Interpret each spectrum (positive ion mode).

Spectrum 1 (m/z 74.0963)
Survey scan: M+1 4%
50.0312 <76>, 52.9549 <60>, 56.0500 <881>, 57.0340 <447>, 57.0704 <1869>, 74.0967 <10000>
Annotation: The ion is C4H12N+. tR 19.9 min. Energy setting: 53.
Peaks:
  74.0967: C4H12N+ (precursor)
  57.0704: C4H9+

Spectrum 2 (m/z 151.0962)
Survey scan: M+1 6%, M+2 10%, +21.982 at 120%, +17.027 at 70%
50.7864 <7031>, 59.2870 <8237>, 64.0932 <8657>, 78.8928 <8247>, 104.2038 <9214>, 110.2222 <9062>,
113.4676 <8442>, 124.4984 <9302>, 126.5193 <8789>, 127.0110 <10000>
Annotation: The ion is C6H15O4+. Some main peaks are unassigned, so the spectrum may be mixed. tR 20.0 min. Energy setting: 53.

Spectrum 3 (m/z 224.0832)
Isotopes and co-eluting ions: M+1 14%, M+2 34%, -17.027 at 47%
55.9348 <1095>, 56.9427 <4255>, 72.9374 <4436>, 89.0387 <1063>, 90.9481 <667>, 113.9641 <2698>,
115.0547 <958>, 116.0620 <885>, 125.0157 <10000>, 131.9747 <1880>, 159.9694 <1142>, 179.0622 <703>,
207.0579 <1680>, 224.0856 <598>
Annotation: The ion is C12H15ClNO+. Some main peaks are unassigned, so the spectrum may be mixed. tR 19.9 min. Energy setting: 53.

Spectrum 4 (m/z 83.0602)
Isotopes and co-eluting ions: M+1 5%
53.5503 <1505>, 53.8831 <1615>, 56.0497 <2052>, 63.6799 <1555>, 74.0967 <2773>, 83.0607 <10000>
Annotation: C4H7N2+; most likely C4H6N2 as [M+H]+. No structure assigned. tR 20.0 min. Energy setting: 53.

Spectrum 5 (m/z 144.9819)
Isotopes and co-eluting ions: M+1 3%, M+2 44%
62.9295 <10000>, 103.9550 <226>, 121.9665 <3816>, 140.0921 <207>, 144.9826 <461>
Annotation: Likely inorganic or metal-containing ion. tR 20.0 min. Energy setting: 53.

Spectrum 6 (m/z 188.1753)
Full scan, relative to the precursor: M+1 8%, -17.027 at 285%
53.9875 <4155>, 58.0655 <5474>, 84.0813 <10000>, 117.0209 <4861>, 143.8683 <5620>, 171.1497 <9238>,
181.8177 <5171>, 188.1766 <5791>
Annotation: Best ion formula, uncertain: C9H22N3O+. tR 20.0 min. Energy setting: 53.
Possible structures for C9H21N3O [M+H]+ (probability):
  N8-Acetylspermidine, CC(=O)NCCCCNCCCN, p=0.08
  1-oxa-4,7,11-triazacyclotridecane, C1CNCCNCCOCCNC1, p=0.06
  N1-Acetylspermidine, CC(=O)NCCCNCCCCN, p=0.05
  CCCN(CCCCCN)NC=O (in silico), p=0.04
  not listed, p=0.77
Peaks:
  188.1766: C9H22N3O+ (precursor)
  171.1497: C9H19N2O+
  84.0813: C5H10N+
  58.0655: C3H8N+

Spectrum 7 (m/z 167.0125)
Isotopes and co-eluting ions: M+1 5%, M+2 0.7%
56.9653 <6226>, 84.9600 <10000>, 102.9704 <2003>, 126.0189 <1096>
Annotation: Likely inorganic or metal-containing ion. tR 19.9 min. Energy setting: 53.

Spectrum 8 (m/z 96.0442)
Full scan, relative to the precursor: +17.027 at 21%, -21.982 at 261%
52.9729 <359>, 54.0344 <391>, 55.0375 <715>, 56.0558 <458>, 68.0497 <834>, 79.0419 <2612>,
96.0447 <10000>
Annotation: [M+H]+ of C5H5NO; best candidate, uncertain: Pyridine-N-oxide, [O-][n+]1ccccc1. tR 20.0 min. Energy setting: 53.
Possible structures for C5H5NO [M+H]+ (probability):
  Pyridine-N-oxide, [O-][n+]1ccccc1, p=0.53
  N-cyclopenta-2,4-dien-1-ylidenehydroxylamine, ON=C1C=CC=C1, p=0.10
  not listed, p=0.37
Peaks:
  96.0447: C5H6NO+ (precursor)
  79.0419: C5H5N+•
  68.0497: C4H6N+
  54.0344: C3H4N+

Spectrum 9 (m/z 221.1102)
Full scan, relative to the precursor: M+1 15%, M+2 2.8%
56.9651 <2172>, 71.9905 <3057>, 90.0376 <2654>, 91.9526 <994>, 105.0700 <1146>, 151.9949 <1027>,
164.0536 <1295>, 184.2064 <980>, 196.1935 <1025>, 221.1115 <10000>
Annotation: Likely Xylazine, Cc1cccc(C)c1NC1=NCCCS1 (C12H16N2S, [M+H]+). tR 20.0 min. Energy setting: 53.
Possible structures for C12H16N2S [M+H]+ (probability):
  Xylazine, Cc1cccc(C)c1NC1=NCCCS1, p=0.87
  not listed, p=0.13
Peaks:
  221.1115: C12H17N2S+ (precursor)
  164.0536: C9H10NS+
  105.0700: C8H9+ (*c1c(C)cccc1C)
  90.0376: C3H8NS+
  71.9905: C2H2NS+

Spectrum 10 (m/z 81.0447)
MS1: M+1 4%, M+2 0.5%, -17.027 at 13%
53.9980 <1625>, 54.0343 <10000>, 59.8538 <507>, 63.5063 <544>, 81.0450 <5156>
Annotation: C4H5N2+; most likely C4H4N2 as [M+H]+. No structure assigned. tR 20.0 min. Energy setting: 53.
Possible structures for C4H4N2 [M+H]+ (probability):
  Pyrimidine, c1cncnc1, p=0.29
  Pyridazine, c1ccnnc1, p=0.07
  Pyrazine, c1cnccn1, p=0.07
  not listed, p=0.57
Peaks:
  81.0450: C4H5N2+ (precursor)
  54.0343: C3H4N+

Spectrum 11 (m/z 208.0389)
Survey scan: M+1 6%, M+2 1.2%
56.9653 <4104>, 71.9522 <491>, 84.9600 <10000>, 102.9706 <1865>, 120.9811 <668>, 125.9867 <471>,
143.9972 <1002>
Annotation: Likely inorganic or metal-containing ion. tR 19.9 min. Energy setting: 53.

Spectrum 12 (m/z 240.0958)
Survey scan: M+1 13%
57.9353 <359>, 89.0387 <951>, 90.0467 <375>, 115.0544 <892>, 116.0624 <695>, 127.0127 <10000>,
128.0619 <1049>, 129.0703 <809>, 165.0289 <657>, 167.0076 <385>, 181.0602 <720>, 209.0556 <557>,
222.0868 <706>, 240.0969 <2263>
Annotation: The ion is C13H17ClNO+. The selected precursor is its M+2 isotope peak. tR 19.9 min. Energy setting: 53.

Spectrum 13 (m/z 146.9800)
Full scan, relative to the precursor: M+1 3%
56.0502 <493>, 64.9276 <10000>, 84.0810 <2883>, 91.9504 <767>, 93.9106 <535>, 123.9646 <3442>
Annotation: Likely inorganic or metal-containing ion. tR 20.0 min. Energy setting: 53.

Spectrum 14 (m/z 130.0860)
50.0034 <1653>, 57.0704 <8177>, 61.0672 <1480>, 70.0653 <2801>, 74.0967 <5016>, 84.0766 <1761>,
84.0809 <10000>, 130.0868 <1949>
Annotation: [M+H]+ of C6H11NO2; best candidate, uncertain: Pipecolic acid, O=C(O)C1CCCCN1. The spectrum may be mixed. tR 19.9 min. Energy setting: 53.
Possible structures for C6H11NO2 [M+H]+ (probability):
  Pipecolic acid, O=C(O)C1CCCCN1, p=0.56
  not listed, p=0.44
Peaks:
  130.0868: C6H12NO2+ (precursor)
  84.0809: C5H10N+
  74.0967: C4H12N+
  70.0653: C4H8N+
  57.0704: C4H9+
  50.0034: C3N+

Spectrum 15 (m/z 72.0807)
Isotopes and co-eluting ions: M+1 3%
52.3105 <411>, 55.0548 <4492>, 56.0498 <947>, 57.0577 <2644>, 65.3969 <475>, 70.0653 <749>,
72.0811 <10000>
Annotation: The ion is C4H10N+. tR 19.9 min. Energy setting: 53.
Peaks:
  72.0811: C4H10N+ (precursor)
  56.0498: C3H6N+
  55.0548: C4H7+

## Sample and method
Species: Rattus norvegicus
MS platform: Thermo Q Exactive Orbitrap
Preparation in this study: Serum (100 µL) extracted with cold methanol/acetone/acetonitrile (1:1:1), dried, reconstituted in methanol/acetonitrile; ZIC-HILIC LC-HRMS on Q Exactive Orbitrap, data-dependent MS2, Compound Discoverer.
Health: control (group housed)
Dose: 15 mg/kg/day
Time: 3 weeks treatment
Material: serum
Treatment: fluoxetine
Data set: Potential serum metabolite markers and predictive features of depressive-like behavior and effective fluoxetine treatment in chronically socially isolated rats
